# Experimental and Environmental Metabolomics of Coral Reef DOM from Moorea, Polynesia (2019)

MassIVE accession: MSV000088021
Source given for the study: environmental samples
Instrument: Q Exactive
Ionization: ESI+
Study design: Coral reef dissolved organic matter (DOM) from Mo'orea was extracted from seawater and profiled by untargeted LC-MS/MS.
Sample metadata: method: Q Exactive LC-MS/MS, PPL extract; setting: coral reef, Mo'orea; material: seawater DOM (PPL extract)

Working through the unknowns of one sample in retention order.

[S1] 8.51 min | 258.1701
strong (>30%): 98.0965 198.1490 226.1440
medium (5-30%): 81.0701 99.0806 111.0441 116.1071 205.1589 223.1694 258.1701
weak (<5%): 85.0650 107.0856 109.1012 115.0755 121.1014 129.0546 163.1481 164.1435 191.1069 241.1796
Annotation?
Likely formula C13H23NO4 ([M+H]+, ion C13H24NO4+). (p = 0.86).
Fragment ions: 258.1701 = C13H24NO4+ precursor; 226.1440 = C12H20NO3+; 198.1490 = C11H20NO2+; 116.1071 = C6H14NO+; 115.0755 = C6H11O2+; 111.0441 = C6H7O2+; 109.1012 = C8H13+; 99.0806 = C6H11O+; 98.0965 = C6H12N+; 81.0701 = C6H9+

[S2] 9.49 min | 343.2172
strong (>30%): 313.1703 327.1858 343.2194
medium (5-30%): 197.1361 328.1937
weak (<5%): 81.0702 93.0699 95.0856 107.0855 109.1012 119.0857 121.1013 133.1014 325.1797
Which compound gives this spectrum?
Ranked ion formulas (unconfirmed): C24H27N2+ 0.57. Assuming C24H27N2+: fragments: 327.1858 C23H23N2+, 313.1703 C22H21N2+, 107.0855 C8H11+, 95.0856 C7H11+, 81.0702 C6H9+.

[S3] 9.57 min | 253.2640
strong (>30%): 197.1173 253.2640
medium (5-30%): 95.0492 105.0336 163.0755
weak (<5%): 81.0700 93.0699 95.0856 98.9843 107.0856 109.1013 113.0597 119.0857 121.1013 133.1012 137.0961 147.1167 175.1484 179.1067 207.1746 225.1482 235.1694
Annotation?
By mass alone: 109.1013 C8H13+, 95.0856 C7H11+, 81.0700 C6H9+.

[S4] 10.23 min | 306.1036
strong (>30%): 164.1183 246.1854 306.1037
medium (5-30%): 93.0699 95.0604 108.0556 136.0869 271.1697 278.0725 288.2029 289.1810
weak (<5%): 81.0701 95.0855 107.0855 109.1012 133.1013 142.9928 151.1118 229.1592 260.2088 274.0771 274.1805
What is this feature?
Ion formula C11H21N3O3PS+; adduct and structure open. (p = 0.90).
Fragment ions: 306.1037 = C11H21N3O3PS+ precursor; 278.0725 = C9H17N3O3PS+; 164.1183 = C9H14N3+; 142.9928 = C2H8O3PS+; 136.0869 = C7H10N3+; 133.1013 = C10H13+; 109.1012 = C8H13+; 108.0556 = C5H6N3+; 107.0855 = C8H11+; 95.0855 = C7H11+; 95.0604 = C5H7N2+; 93.0699 = C7H9+; 81.0701 = C6H9+

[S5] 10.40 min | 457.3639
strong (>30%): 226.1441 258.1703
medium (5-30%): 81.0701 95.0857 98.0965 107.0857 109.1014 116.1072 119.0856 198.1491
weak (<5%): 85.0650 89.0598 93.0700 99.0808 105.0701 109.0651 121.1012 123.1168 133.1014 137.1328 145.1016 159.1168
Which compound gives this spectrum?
Ranked ion formulas (unconfirmed): C25H49N2O5+ 0.87. Assuming C25H49N2O5+: assigned ions: 258.1703 C13H24NO4+, 226.1441 C12H20NO3+, 198.1491 C11H20NO2+, 145.1016 C11H13+, 133.1014 C10H13+, 121.1012 C9H13+, 119.0856 C9H11+, 116.1072 C6H14NO+, 109.1014 C8H13+, 107.0857 C8H11+, 98.0965 C6H12N+, 95.0857 C7H11+, 93.0700 C7H9+, 81.0701 C6H9+.

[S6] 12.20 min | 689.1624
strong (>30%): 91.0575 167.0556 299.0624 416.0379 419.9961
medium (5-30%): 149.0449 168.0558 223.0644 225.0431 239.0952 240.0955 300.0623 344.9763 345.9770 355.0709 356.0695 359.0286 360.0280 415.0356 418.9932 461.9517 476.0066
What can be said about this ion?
By mass alone: 168.0558 C10H6N3+, 149.0449 C5H9O5+.

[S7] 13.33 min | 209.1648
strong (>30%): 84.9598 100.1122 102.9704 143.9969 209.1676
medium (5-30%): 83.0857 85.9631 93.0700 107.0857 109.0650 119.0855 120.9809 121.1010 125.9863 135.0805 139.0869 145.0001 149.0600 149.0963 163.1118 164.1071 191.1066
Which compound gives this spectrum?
Precursor loses C2H7N to 164.1071. By mass alone: 164.1071 C10H14NO+, 163.1118 C11H15O+, 149.0963 C10H13O+, 139.0869 C7H11N2O+, 135.0805 C9H11O+, 121.1010 C9H13+, 119.0855 C9H11+, 109.0650 C7H9O+, 107.0857 C8H11+, 100.1122 C6H14N+, 93.0700 C7H9+, 83.0857 C6H11+.

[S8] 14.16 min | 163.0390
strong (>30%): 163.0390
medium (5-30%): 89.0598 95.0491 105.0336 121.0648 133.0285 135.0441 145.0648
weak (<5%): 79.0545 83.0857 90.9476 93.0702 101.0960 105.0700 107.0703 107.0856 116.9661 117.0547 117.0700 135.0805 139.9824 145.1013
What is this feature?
Ion formula C9H7O3+; adduct and structure open.

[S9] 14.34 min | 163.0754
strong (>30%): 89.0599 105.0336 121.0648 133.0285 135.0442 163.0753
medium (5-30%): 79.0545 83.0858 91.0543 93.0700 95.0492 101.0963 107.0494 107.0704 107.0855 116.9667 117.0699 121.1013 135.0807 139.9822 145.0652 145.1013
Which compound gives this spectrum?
Ion formula C10H11O2+; adduct and structure open. (p = 1.00).
Fragment ions: 163.0753 = C10H11O2+ precursor; 145.0652 = C10H9O+; 135.0807 = C9H11O+; 135.0442 = C8H7O2+; 133.0285 = C8H5O2+; 121.0648 = C8H9O+; 117.0699 = C9H9+; 107.0855 = C8H11+; 107.0494 = C7H7O+; 105.0336 = C7H5O+; 95.0492 = C6H7O+; 93.0700 = C7H9+; 91.0543 = C7H7+; 79.0545 = C6H7+
